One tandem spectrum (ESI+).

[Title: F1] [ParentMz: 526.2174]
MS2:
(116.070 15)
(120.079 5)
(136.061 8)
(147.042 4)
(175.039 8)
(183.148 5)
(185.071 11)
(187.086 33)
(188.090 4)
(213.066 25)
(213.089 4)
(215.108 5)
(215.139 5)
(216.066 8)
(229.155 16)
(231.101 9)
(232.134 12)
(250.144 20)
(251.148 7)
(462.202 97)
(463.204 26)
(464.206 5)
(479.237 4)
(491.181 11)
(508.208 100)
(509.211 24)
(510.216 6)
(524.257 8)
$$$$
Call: Tentative formulas, best first: C24H36N3O8S+ (score 0.11, explains 94%). Mass differences fit H2O to 508.208, H2O + NH3 to 491.181, CH2O2 + H2O to 462.202. Low-mass fragments fit 116.070 C5H10NO2+. Retention time: 381 s.

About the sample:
Species: Photorhabdus or Xenorhabdus
MS platform: impact
Preparation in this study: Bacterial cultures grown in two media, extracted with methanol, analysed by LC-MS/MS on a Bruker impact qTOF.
Method: Bruker impact qTOF LC-MS/MS
Material: bacterial culture extract
Extract: methanol
Study: PhotoXeno Thai screen
Accession: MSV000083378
